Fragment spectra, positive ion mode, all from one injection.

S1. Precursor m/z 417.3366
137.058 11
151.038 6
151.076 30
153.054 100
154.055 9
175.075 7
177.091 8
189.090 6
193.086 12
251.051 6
Candidate ion formulas, none certain: C27H45O3+ 0.83. Under C27H45O3+: main product ions: 193.086 C11H13O3+, 189.090 C12H13O2+, 177.091 C11H13O2+, 175.075 C11H11O2+, 153.054 C8H9O3+, 151.076 C9H11O2+, 151.038 C8H7O3+. RT 10.5 min.

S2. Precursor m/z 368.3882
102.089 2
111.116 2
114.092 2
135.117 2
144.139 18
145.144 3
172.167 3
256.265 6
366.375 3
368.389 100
Composition C24H50NO+; not identified further. A better scan would help confirm this. RT 10.3 min.

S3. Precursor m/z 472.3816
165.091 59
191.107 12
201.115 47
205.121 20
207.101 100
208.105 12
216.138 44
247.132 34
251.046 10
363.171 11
Candidate ion formulas, none certain: C27H54NO3S+ 0.64. The first would be C27H53NO3S as [M+H]+. Under C27H54NO3S+: fragments: 205.121 C13H17O2+, 191.107 C12H15O2+, 165.091 C10H13O2+. RT 10.5 min.

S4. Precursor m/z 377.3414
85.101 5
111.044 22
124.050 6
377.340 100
[M+H]+ of C25H44O2; probably 5-Nonadecylresorcinol, CCCCCCCCCCCCCCCCCCCc1cc(O)cc(O)c1 or a near isomer. Class: Phenols. Confidence 0.75. RT 10.1 min.
Annotated peaks: 377.340: C25H45O2+ precursor | 111.044: C6H7O2+ | 85.101: C6H13+
Structure candidates for C25H44O2 [M+H]+, most likely first: 5-Nonadecylresorcinol, CCCCCCCCCCCCCCCCCCCc1cc(O)cc(O)c1, p=75% | something else, p=25%

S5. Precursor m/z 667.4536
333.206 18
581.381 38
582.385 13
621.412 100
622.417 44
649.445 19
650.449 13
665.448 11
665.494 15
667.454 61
Precursor loses C2H6O to 621.412. Candidate ion formulas, none certain: C34H68O10P+ 0.62; C36H63N2O9+ 0.20; C39H64NaO7+ 0.10. The first would be C34H67O10P as [M+H]+. Under C34H68O10P+: main product ions: 649.445 C34H66O9P+, 621.412 C32H62O9P+, 581.381 C29H58O9P+, 333.206 C20H29O4+. RT 9.9 min.

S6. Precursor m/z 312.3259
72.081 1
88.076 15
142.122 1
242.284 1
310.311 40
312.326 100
C20H42NO+; most likely C20H41NO as [M+H]+. No structure assigned. RT 9.4 min.

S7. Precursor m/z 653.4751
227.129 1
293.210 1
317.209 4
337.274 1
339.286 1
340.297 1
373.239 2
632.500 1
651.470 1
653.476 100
Best ion formula, uncertain: C39H66NaO6+. RT 10.5 min.
Annotated peaks: 653.476: C39H66NaO6+ precursor | 373.239: C23H33O4+ | 339.286: C19H40NaO3+ | 337.274: C21H37O3+ | 317.209: C18H30NaO3+ | 293.210: C18H29O3+

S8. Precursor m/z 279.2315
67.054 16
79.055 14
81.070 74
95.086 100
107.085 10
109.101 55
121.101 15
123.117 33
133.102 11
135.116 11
Likely the lipid FA 18:3 (C18H30O2, [M+H]+). Confidence 0.82. RT 8.2 min.
Annotated peaks: 135.116: C10H15+ | 123.117: C9H15+ | 121.101: C9H13+ | 109.101: C8H13+ | 107.085: C8H11+ | 95.086: C7H11+ | 81.070: C6H9+ | 79.055: C6H7+ | 67.054: C5H7+

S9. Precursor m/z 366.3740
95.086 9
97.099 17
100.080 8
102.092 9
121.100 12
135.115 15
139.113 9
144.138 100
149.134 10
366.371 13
Best ion formula, uncertain: C24H48NO+. A better scan would help confirm this. Confidence 0.67. RT 10.3 min.
Annotated peaks: 366.371: C24H48NO+ precursor | 144.138: C8H18NO+ | 102.092: C5H12NO+ | 95.086: C7H11+

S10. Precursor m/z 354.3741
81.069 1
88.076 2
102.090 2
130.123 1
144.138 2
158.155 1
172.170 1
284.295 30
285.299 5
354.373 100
C23H48NO+; most likely C23H47NO as [M+H]+. No structure assigned. Class: Fatty Acyls. Confidence 1.00. RT 10.1 min.
Annotated peaks: 354.373: C23H48NO+ precursor | 284.295: C18H38NO+ loss of C5H10 | 144.138: C8H18NO+ | 130.123: C7H16NO+ | 88.076: C4H10NO+
Structure candidates for C23H47NO [M+H]+, most likely first: amylamine-C18:0, CCCCCCCCCCCCCCCCCC(=O)NCCCCC, p=30% | N-(3-methylbutyl)octadecanamide, CCCCCCCCCCCCCCCCCC(=O)NCCC(C)C, p=14% | CCCCCNC(=O)CCCCCCCCCCCCCCC(C)C (in silico), p=5% | CCCCCCCCCCCCCCCCCC(=O)NCC(C)CC (in silico), p=4% | something else, p=47%

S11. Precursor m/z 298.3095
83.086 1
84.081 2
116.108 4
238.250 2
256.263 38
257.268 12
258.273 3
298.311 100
C19H40NO+; most likely C19H39NO as [M+H]+. No structure assigned. Confidence 0.87. RT 9.3 min.
Annotated peaks: 298.311: C19H40NO+ precursor | 256.263: C16H34NO+ loss of C3H6 | 84.081: C5H10N+

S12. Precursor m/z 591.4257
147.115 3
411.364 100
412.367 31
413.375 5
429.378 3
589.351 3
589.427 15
Best ion formula, uncertain: C35H59O7+. This spectrum alone may not be enough to confirm it. Confidence 0.58. RT 8.5 min.
Annotated peaks: 413.375: C29H49O+ | 411.364: C29H47O+
Structure candidates for C35H58O7 [M+H]+, most likely first: CCC(CCC(C)C1CCC2C3C(=O)C=C4CC(OC5OC(CO)C(O)C(O)C5O)CCC4(C)C3CCC12C)C(C)C, p=24% | something else, p=76%

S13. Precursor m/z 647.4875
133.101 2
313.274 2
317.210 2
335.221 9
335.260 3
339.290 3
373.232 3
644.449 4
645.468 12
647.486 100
Best ion formula, uncertain: C37H68NaO7+. A better scan would help confirm this. Confidence 0.72. RT 10.2 min.
Annotated peaks: 647.486: C37H68NaO7+ precursor | 373.232: C21H34NaO4+ | 339.290: C21H39O3+ | 335.221: C20H31O4+ | 313.274: C19H37O3+ | 133.101: C10H13+

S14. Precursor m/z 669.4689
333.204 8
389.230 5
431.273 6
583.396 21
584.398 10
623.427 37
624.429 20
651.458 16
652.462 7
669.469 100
Precursor loses H2O to 651.458, C2H6O to 623.427. RT 10.1 min.

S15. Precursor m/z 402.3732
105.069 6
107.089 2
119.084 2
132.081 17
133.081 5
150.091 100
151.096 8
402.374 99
C27H48NO+; most likely C27H47NO as [M+H]+. No structure assigned. Confidence 0.78. RT 10.5 min.
Annotated peaks: 402.374: C27H48NO+ precursor | 150.091: C9H12NO+ | 132.081: C9H10N+ | 105.069: C8H9+
Structure candidates for C27H47NO [M+H]+, most likely first: N-octadecyl-3-phenylpropanamide, CCCCCCCCCCCCCCCCCCNC(=O)CCc1ccccc1, p=18% | CCCCCCCCCCCCCCCCCCNC(=O)c1ccc(CC)cc1 (in silico), p=11% | something else, p=71%

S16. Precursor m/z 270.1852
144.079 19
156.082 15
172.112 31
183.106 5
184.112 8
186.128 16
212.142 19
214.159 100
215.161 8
C18H24NO+; most likely C18H23NO as [M+H]+. No structure assigned. Confidence 0.90. RT 7.6 min.
Annotated peaks: 214.159: C15H20N+ loss of C3H4O | 212.142: C15H18N+ loss of C3H6O | 186.128: C13H16N+ loss of C5H8O | 184.112: C13H14N+ loss of C5H10O | 172.112: C12H14N+ loss of C6H10O

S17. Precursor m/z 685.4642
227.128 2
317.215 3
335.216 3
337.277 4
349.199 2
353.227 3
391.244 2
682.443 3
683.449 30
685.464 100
Best ion formula, uncertain: C39H66NaO8+. RT 9.1 min.

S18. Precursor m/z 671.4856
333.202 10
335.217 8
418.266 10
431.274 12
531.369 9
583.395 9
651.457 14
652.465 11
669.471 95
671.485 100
Best ion formula, uncertain: C39H68NaO7+. RT 10.1 min.

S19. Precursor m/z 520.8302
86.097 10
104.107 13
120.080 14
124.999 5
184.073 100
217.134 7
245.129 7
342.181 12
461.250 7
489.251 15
Small ions: 120.080 C8H10N+, 104.107 C5H14NO+, 86.097 C5H12N+. RT 7.6 min.

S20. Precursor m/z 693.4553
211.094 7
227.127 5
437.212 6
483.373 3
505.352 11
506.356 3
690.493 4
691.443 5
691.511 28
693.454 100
Composition C37H66NaO10+; not identified further. RT 9.6 min.

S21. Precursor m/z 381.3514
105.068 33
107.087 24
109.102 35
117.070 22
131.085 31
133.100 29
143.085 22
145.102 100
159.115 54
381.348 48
Best ion formula, uncertain: C28H45+. Confidence 0.66. RT 9.5 min.
Annotated peaks: 381.348: C28H45+ precursor | 145.102: C11H13+ | 143.085: C11H11+ | 131.085: C10H11+ | 117.070: C9H9+ | 109.102: C8H13+

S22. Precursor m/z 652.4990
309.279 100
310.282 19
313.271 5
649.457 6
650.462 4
Best ion formula, uncertain: C34H70NO10+. Confidence 0.56. RT 9.0 min.
Annotated peaks: 309.279: C20H37O2+

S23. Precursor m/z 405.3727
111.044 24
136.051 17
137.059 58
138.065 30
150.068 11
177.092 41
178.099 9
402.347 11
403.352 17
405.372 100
Best ion formula, uncertain: C27H49O2+. A better scan would help confirm this. RT 10.6 min.

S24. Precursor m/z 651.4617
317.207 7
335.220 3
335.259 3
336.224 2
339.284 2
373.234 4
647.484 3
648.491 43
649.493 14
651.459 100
Best ion formula, uncertain: C39H64NaO6+. A better scan would help confirm this. RT 10.2 min.

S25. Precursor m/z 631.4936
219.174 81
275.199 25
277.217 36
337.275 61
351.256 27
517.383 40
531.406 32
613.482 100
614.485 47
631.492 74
Best ion formula, uncertain: C39H67O6+. RT 10.3 min.
Annotated peaks: 631.492: C39H67O6+ precursor | 613.482: C39H65O5+ loss of H2O | 531.406: C33H55O5+ | 277.217: C18H29O2+ | 275.199: C18H27O2+ | 219.174: C15H23O+

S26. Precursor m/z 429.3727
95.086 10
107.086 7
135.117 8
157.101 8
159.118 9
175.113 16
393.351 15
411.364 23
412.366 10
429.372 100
[M+H]+ of C29H48O2; a weak lead is CCC(CCC(C)C1CCC2C3C(=O)C=C4CC(O)CCC4(C)C3CCC12C)C(C)C or something close to it. Class: Steroids and steroid derivatives. Confidence 0.51. RT 10.0 min.
Annotated peaks: 429.372: C29H49O2+ precursor | 411.364: C29H47O+ loss of H2O | 393.351: C29H45+ loss of 2 H2O | 157.101: C12H13+ | 135.117: C10H15+ | 107.086: C8H11+ | 95.086: C7H11+
Structure candidates for C29H48O2 [M+H]+, most likely first: CCC(CCC(C)C1CCC2C3C(=O)C=C4CC(O)CCC4(C)C3CCC12C)C(C)C, p=35% | CCC(CCC(C)C1CCC2C3C(C=O)=C4CC(O)CCC4(C)C3CCC12C)C(C)C, p=7% | Stigmastane-3,6-dione, CCC(CCC(C)C1CCC2C3CC(=O)C4CC(=O)CCC4(C)C3CCC12C)C(C)C, p=5% | something else, p=53%

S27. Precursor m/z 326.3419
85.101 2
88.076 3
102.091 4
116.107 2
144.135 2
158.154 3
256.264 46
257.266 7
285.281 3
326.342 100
C21H44NO+; most likely C21H43NO as [M+H]+. No structure assigned. Class: Fatty Acyls. Confidence 0.98. RT 9.5 min.
Annotated peaks: 326.342: C21H44NO+ precursor | 256.264: C16H34NO+ loss of C5H10 | 158.154: C9H20NO+ | 116.107: C6H14NO+ | 102.091: C5H12NO+ | 88.076: C4H10NO+ | 85.101: C6H13+
Structure candidates for C21H43NO [M+H]+, most likely first: amylamine-C16:0, CCCCCCCCCCCCCCCC(=O)NCCCCC, p=16% | N-(3-methylbutyl)hexadecanamide, CCCCCCCCCCCCCCCC(=O)NCCC(C)C, p=10% | CCCCCCCCCCCCCCCC(=O)NCC(C)CC (in silico), p=6% | something else, p=68%

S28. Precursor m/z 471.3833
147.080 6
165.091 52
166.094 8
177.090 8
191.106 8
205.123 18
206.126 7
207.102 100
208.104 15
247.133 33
C31H51O3+; most likely C31H50O3 as [M+H]+. No structure assigned. Class: Prenol lipids. Confidence 0.72. RT 10.5 min.
Annotated peaks: 247.133: C15H19O3+ | 207.102: C12H15O3+ | 205.123: C13H17O2+ | 191.106: C12H15O2+ | 177.090: C11H13O2+ | 165.091: C10H13O2+ | 147.080: C10H11O+
Structure candidates for C31H50O3 [M+H]+, most likely first: CCCCCCCCCCCCCC=CCC1(C)CCc2c(C)c(OC(C)=O)c(C)c(C)c2O1, p=10% | CC(=O)Oc1c(C)c(C)c2c(c1C)CCC(C)(C=CCC(C)CCCC(C)CCCC(C)C)O2 (in silico), p=8% | something else, p=82%

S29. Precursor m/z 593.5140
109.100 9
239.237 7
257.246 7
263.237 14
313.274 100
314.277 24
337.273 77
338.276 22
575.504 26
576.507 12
Best ion formula, uncertain: C37H69O5+. RT 10.6 min.
Annotated peaks: 575.504: C37H67O4+ loss of H2O | 337.273: C21H37O3+ | 313.274: C19H37O3+ | 263.237: C18H31O+ | 257.246: C16H33O2+ | 239.237: C16H31O+ | 109.100: C8H13+

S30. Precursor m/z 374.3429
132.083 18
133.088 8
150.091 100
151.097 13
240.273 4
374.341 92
Best ion formula, uncertain: C25H44NO+. Confidence 0.53. RT 9.9 min.
Annotated peaks: 374.341: C25H44NO+ precursor | 150.091: C9H12NO+

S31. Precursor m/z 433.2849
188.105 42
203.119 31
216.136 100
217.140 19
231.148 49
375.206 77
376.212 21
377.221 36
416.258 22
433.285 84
Composition C28H37N2O2+; not identified further. RT 9.3 min.

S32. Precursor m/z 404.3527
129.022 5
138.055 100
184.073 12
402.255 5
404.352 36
C26H46NO2+; most likely C26H45NO2 as [M+H]+. No structure assigned. Confidence 0.74. RT 10.3 min.
Annotated peaks: 404.352: C26H46NO2+ precursor | 138.055: C7H8NO2+
Structure candidates for C26H45NO2 [M+H]+, most likely first: 4-(nonadecylamino)benzoic acid, CCCCCCCCCCCCCCCCCCCNc1ccc(C(=O)O)cc1, p=14% | CCCCCCCCCCCCCCCCCCCOc1ccc(C(N)=O)cc1 (in silico), p=11% | ethyl 4-(heptadecylamino)benzoate, CCCCCCCCCCCCCCCCCNc1ccc(C(=O)OCC)cc1, p=5% | something else, p=70%

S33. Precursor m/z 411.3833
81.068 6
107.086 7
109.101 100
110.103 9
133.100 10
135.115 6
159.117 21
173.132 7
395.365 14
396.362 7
Candidate ion formulas, none certain: C26H51O3+ 0.57. The first would be C26H50O3 as [M+H]+. Under C26H51O3+: main product ions: 173.132 C13H17+, 159.117 C12H15+, 109.101 C8H13+, 107.086 C8H11+. RT 9.8 min.

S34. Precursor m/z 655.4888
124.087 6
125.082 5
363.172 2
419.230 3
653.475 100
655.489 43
Best ion formula, uncertain: C39H68NaO6+. A better scan would help confirm this. RT 10.5 min.

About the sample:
Source given for the study: food metagenome
Instrument: maXis
Extract: ethanol
Method: C18 RP-UHPLC, positive mode LC-MS/MS, Bruker maXis Impact
Food description: mazuri wild herbivore boost supplement 35
Material: Grain_mixtures_zoo_foods_soy_base
Title: GFOP - Food - Plate22 grain complex
